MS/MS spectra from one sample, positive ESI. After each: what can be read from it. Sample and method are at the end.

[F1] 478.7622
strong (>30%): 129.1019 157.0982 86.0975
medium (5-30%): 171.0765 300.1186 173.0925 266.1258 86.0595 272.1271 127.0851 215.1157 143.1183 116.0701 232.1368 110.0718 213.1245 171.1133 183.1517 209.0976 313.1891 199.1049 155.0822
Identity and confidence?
Low-mass fragments fit 173.0925 C7H13N2O3+, 171.0765 C7H11N2O3+, 116.0701 C5H10NO2+, 86.0975 C5H12N+, 86.0595 C4H8NO+. Often a marker: 86.0975 (leucine or isoleucine immonium); isomers are possible. Observed at 2.4 min.

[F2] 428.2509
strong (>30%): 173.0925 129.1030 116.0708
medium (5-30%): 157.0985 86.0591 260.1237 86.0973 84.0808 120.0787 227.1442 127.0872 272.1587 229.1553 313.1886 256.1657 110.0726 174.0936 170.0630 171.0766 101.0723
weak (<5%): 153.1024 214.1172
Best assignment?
C19H34N5O6+; most likely C19H33N5O6 as [M+H]+. No structure assigned. Confidence 0.78. Observed at 2.4 min.
Chance of each structure for C19H33N5O6 [M+H]+: CC(C)C(NC(=O)CN)C(=O)NC(C(=O)NCC(=O)N1CCCC1C(=O)O)C(C)C (in silico): 0.10; none of these: 0.90
Peak assignments: 84.0808: C5H10N+; 86.0973: C5H12N+; 110.0726: C5H8N3+; 116.0708: C5H10NO2+; 127.0872: C6H11N2O+; 129.1030: C6H13N2O+; 153.1024: C8H13N2O+; 157.0985: C7H13N2O2+; 171.0766: C7H11N2O3+; 173.0925: C7H13N2O3+; 227.1442: C16H19O+; 229.1553: C11H21N2O3+ (loss of C8H13N3O3); 256.1657: C12H22N3O3+ (loss of C7H12N2O3); 260.1237: C10H18N3O5+ (loss of C9H16N2O); 272.1587: C7H22N5O6+ (loss of C12H12); 313.1886: C14H25N4O4+ (loss of C5H9NO2)

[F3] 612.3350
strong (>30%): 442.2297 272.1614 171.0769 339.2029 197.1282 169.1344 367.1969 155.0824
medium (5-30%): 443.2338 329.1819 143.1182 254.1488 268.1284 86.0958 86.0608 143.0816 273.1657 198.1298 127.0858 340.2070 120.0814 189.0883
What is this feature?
Ion formula probably C27H46N7O9+. Confidence 0.60. Observed at 2.4 min.
Peak assignments: 86.0608: C4H8NO+; 86.0958: C5H12N+; 120.0814: C8H10N+; 143.0816: C6H11N2O2+; 143.1182: C7H15N2O+; 155.0824: C7H11N2O2+; 169.1344: C9H17N2O+; 171.0769: C7H11N2O3+; 197.1282: C10H17N2O2+

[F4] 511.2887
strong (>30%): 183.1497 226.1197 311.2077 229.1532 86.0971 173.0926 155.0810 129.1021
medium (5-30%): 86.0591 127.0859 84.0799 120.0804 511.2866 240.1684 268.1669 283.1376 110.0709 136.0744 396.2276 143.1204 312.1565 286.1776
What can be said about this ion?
Ion formula probably C23H39N6O7+. Confidence 0.55. Observed at 2.4 min.
Peak assignments: 86.0971: C5H12N+; 110.0709: C5H8N3+; 120.0804: C8H10N+; 129.1021: C6H13N2O+; 155.0810: C5H9N5O+•; 173.0926: C7H13N2O3+; 183.1497: C10H19N2O+; 226.1197: C10H16N3O3+; 240.1684: C7H22N5O4+; 268.1669: C13H22N3O3+; 283.1376: C7H19N6O6+; 286.1776: C13H24N3O4+; 312.1565: C14H22N3O5+ (loss of C9H17N3O2); 511.2866: C23H39N6O7+ precursor

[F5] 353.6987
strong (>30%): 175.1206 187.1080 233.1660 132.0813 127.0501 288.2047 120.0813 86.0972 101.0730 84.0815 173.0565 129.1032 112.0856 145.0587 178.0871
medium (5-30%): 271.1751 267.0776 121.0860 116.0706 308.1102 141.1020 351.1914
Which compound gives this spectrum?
Low-mass fragments fit 132.0813 C9H10N+, 129.1032 C6H13N2O+, 127.0501 C5H7N2O2+, 120.0813 C8H10N+, 116.0706 C5H10NO2+, 86.0972 C5H12N+, 84.0815 C5H10N+. Often a marker: 120.0813 (phenylalanine immonium), 86.0972 (leucine or isoleucine immonium), 84.0815 (lysine or pipecolate immonium); isomers are possible. Observed at 2.4 min.

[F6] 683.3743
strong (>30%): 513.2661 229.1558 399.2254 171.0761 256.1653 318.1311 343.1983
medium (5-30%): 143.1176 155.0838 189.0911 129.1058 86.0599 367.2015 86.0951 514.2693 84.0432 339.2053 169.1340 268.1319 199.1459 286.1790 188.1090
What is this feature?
Low-mass fragments fit 86.0599 C4H8NO+. Observed at 2.4 min.

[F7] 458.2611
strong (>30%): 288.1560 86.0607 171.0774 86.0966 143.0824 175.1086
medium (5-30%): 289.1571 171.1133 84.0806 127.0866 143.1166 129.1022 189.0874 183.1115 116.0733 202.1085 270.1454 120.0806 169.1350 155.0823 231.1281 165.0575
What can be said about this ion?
Ion formula probably C20H36N5O7+. Confidence 0.60. Observed at 2.5 min.
Chance of each structure for C20H35N5O7 [M+H]+: CC(=O)NC(CCCCN)C(=O)N1CC(O)CC1C(=O)NCC(=O)NC(C(=O)O)C(C)C (in silico): 0.11; none of these: 0.89
Peak assignments: 84.0806: C5H10N+; 86.0607: C4H8NO+; 86.0966: C5H12N+; 120.0806: C8H10N+; 127.0866: C6H11N2O+; 129.1022: C6H13N2O+; 143.0824: C6H11N2O2+; 155.0823: C7H11N2O2+; 165.0575: C12H7N+•; 169.1350: C9H17N2O+; 171.0774: C7H11N2O3+; 171.1133: C8H15N2O2+; 175.1086: C7H15N2O3+; 183.1115: C7H13N5O+•; 189.0874: C7H13N2O4+; 270.1454: C12H20N3O4+ (loss of C8H16N2O3); 288.1560: C12H22N3O5+ (loss of C8H14N2O2)

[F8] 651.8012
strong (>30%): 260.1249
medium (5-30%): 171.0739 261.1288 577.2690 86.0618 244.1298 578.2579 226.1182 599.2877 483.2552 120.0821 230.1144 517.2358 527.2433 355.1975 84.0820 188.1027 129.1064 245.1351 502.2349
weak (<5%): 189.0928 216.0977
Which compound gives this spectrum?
Low-mass fragments fit 120.0821 C8H10N+, 84.0820 C5H10N+. Observed at 2.5 min.

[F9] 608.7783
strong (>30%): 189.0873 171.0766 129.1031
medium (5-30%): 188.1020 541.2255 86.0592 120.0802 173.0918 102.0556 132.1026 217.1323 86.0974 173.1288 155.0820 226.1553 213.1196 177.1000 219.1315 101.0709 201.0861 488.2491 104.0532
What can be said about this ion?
Low-mass fragments fit 171.0766 C7H11N2O3+, 132.1026 C6H14NO2+, 129.1031 C6H13N2O+, 102.0556 C4H8NO2+, 101.0709 C4H9N2O+, 86.0974 C5H12N+. Often a marker: 86.0974 (leucine or isoleucine immonium); isomers are possible. Observed at 2.5 min.

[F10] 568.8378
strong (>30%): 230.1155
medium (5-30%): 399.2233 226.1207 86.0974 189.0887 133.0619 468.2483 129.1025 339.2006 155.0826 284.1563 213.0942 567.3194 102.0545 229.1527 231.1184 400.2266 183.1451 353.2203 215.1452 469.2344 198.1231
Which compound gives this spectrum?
Low-mass fragments fit 102.0545 C4H8NO2+, 86.0974 C5H12N+. Often a marker: 86.0974 (leucine or isoleucine immonium); isomers are possible. Observed at 2.5 min.

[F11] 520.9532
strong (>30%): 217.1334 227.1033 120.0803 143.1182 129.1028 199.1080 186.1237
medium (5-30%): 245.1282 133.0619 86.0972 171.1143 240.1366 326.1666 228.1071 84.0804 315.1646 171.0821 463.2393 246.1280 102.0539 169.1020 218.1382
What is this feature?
Low-mass fragments fit 169.1020 C13H13+, 120.0803 C8H10N+, 86.0972 C5H12N+, 84.0804 C5H10N+. Often a marker: 120.0803 (phenylalanine immonium), 86.0972 (leucine or isoleucine immonium); isomers are possible. Observed at 2.6 min.

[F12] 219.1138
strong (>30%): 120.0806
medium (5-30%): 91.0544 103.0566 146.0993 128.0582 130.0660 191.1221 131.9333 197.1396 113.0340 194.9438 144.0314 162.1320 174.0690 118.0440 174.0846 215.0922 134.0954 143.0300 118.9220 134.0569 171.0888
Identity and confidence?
C12H15N2O2+; most likely C12H14N2O2 as [M+H]+. No structure assigned. Likely class: Carboxylic acids and derivatives. This scan alone may not settle the call. Confidence 0.92. Observed at 2.6 min.
Chance of each structure for C12H14N2O2 [M+H]+: Cyclo(L-Phe-Ala), CC1NC(=O)C(Cc2ccccc2)NC1=O: 0.40; none of these: 0.60
Peak assignments: 91.0544: C7H7+ (loss of C5H8N2O2); 113.0340: C4H5N2O2+ (loss of C8H10); 120.0806: C8H10N+ (loss of C4H5NO2); 130.0660: C9H8N+ (loss of C3H7NO2)

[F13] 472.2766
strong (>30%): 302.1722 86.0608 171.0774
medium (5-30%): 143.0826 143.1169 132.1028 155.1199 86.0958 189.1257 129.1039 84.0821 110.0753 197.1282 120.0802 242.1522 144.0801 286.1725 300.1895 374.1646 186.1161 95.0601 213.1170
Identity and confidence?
C21H38N5O7+; most likely C21H37N5O7 as [M+H]+. No structure assigned. This scan alone may not settle the call. Confidence 0.90. Observed at 2.6 min.
Peak assignments: 86.0608: C4H8NO+; 86.0958: C5H12N+; 95.0601: C5H7N2+; 120.0802: C8H10N+; 132.1028: C6H14NO2+; 143.0826: C6H11N2O2+; 171.0774: C7H11N2O3+; 189.1257: C11H15N3+•; 197.1282: C10H17N2O2+; 286.1725: C8H24N5O6+ (loss of C13H14O); 300.1895: C9H26N5O6+ (loss of C12H12O); 302.1722: C13H24N3O5+ (loss of C8H14N2O2)

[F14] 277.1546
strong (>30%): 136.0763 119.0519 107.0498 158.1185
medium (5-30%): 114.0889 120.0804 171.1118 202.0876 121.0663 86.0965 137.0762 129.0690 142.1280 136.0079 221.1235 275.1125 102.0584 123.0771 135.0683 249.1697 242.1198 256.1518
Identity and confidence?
C15H21N2O3+; most likely C15H20N2O3 as [M+H]+. No structure assigned. Likely class: Carboxylic acids and derivatives. Confidence 0.79. Observed at 2.6 min.
Chance of each structure: Cyclo(Tyr-Leu), CC(C)CC1NC(=O)C(Cc2ccc(O)cc2)NC1=O as [M+H]+: 0.14; CCC(C)C1NC(=O)C(Cc2ccc(O)cc2)NC1=O as [M+H]+: 0.08; H-Tyr-Leu-OH, CC(C)CC(NC(=O)C(N)Cc1ccc(O)cc1)C(=O)O as [M+H-H2O]+: 0.03; none of these: 0.75
Peak assignments: 86.0965: C5H12N+ (loss of C10H9NO3); 107.0498: C7H7O+ (loss of C8H14N2O2); 120.0804: C8H10N+ (loss of C7H11NO3); 123.0771: C3H11N2O3+ (loss of C12H10); 135.0683: C8H9NO+•; 136.0763: C8H10NO+ (loss of C7H11NO2); 158.1185: C8H16NO2+ (loss of C7H5NO); 202.0876: C12H12NO2+ (loss of C3H9NO); 242.1198: C15H16NO2+ (loss of H2O + NH3)

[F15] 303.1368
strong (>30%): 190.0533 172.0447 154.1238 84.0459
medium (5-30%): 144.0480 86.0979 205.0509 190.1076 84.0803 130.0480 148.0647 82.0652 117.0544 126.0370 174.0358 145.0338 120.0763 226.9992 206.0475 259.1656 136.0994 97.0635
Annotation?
Ion formula probably C13H23N2O4S+. Confidence 0.55. Observed at 2.6 min.
Peak assignments: 82.0652: C5H8N+; 84.0803: C5H10N+; 117.0544: C5H9O3+ (loss of C8H14N2OS); 126.0370: C6H8NS+ (loss of C7H15NO4); 144.0480: C6H10NOS+ (loss of C7H13NO3); 154.1238: C9H16NO+ (loss of C4H7NO3S); 190.0533: C7H12NO3S+ (loss of C6H11NO); 190.1076: C8H16NO4+ (loss of C5H7NS); 259.1656: C12H23N2O4+ (loss of CS)

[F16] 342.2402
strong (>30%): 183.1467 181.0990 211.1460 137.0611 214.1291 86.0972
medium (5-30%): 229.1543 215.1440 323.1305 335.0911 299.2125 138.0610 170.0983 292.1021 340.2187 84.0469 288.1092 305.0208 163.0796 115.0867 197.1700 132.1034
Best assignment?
Ion formula C17H32N3O4+; adduct and structure open. This scan alone may not settle the call. Some main peaks are unassigned, so the spectrum may be mixed. Observed at 2.6 min.

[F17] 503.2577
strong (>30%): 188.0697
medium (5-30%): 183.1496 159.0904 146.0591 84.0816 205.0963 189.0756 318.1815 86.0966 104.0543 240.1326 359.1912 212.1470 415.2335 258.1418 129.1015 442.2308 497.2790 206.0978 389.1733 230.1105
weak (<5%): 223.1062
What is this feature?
Low-mass fragments fit 86.0966 C5H12N+, 84.0816 C5H10N+. Often a marker: 84.0816 (lysine or pipecolate immonium); isomers are possible. Observed at 2.7 min.

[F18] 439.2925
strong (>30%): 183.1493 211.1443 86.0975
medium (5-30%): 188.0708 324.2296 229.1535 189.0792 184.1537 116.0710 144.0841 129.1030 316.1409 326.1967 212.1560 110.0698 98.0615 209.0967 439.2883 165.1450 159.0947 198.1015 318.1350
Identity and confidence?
Ion formula probably C22H39N4O5+. This scan alone may not settle the call. Confidence 0.79. Observed at 2.7 min.
Peak assignments: 86.0975: C5H12N+; 116.0710: C5H10NO2+; 129.1030: C6H13N2O+; 183.1493: C10H19N2O+; 188.0708: C11H10NO2+; 189.0792: C11H11NO2+•; 198.1015: C9H14N2O3+•; 209.0967: C15H13O+; 211.1443: C11H19N2O2+; 212.1560: C16H20+•; 324.2296: C17H30N3O3+ (loss of C5H9NO2); 326.1967: C17H28NO5+ (loss of C5H11N3); 439.2883: C22H39N4O5+ precursor

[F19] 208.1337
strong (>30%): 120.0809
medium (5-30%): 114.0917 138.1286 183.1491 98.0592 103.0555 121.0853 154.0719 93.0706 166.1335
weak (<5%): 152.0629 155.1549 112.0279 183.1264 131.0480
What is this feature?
Ion formula C12H18NO2+; adduct and structure open. This scan alone may not settle the call. Confidence 0.98. Observed at 2.7 min.
Peak assignments: 93.0706: C7H9+ (loss of C5H9NO2); 103.0555: C8H7+ (loss of C4H11NO2); 114.0917: C6H12NO+ (loss of C6H6O); 120.0809: C8H10N+ (loss of C4H8O2); 138.1286: C9H16N+ (loss of C3H2O2)

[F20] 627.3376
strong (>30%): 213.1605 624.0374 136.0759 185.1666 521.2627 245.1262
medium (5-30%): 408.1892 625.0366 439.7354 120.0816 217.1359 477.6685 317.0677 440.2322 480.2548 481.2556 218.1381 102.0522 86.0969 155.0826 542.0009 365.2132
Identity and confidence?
Low-mass fragments fit 120.0816 C8H10N+, 86.0969 C5H12N+. Often a marker: 120.0816 (phenylalanine immonium), 86.0969 (leucine or isoleucine immonium); isomers are possible. Observed at 2.7 min.

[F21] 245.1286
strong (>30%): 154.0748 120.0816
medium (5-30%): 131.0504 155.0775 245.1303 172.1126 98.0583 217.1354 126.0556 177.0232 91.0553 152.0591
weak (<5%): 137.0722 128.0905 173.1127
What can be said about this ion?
Tentatively cyclo(L-Phe-D-Pro), O=C1NC(Cc2ccccc2)C(=O)N2CCCC12 or a related isomer (C14H16N2O2, [M+H]+). Confidence 0.56. Observed at 2.7 min.
Chance of each structure for C14H16N2O2 [M+H]+: cyclo(L-Phe-D-Pro), O=C1NC(Cc2ccccc2)C(=O)N2CCCC12: 0.56; none of these: 0.44
Peak assignments: 91.0553: C7H7+ (loss of C7H10N2O2); 120.0816: C8H10N+ (loss of C6H7NO2); 126.0556: C6H8NO2+ (loss of C8H9N); 131.0504: C9H7O+ (loss of C5H10N2O); 137.0722: C7H9N2O+ (loss of C7H8O); 154.0748: C7H10N2O2+•; 172.1126: C12H14N+ (loss of C2H3NO2); 217.1354: C13H17N2O+ (loss of CO); 245.1303: C14H17N2O2+ precursor

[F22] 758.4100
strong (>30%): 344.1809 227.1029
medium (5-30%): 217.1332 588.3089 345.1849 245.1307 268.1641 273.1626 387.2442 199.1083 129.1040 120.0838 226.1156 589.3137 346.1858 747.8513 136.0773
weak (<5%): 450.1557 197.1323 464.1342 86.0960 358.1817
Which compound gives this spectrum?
C37H56N7O10+; most likely C37H55N7O10 as [M+H]+. No structure assigned. This scan alone may not settle the call. Confidence 0.76. Observed at 2.8 min.
Chance of each structure for C37H55N7O10 [M+H]+: CC(NC(=O)C(N)C(C)C)C(=O)N1CCCC1C(=O)NC(Cc1ccccc1)C(=O)N1CCCC1C(=O)NC(CCC(=O)O)C(=O)NC(C(=O)O)C(C)C (in silico): 0.11; none of these: 0.89
Peak assignments: 86.0960: C5H12N+; 197.1323: C15H17+; 199.1083: C9H15N2O3+; 226.1156: C5H16N5O5+; 227.1029: C10H15N2O4+; 245.1307: C14H17N2O2+; 450.1557: C25H24NO7+; 464.1342: C20H22N3O10+; 588.3089: C34H42N3O6+ (loss of C3H14N4O4)

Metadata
Sample origin: Fusobacterium nucleatum
Instrument: maXis
Preparation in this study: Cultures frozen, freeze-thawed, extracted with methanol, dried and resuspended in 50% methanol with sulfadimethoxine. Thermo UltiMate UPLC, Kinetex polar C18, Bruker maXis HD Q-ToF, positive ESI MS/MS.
Sample: material: bacterial culture; medium: fecal culture medium with bile salts; time: 72 h anaerobic incubation; strain: Fusobacterium nucleatum CTI_06; method: polar C18 reverse phase, positive ESI, maXis Q-ToF; extract: methanol
Dataset: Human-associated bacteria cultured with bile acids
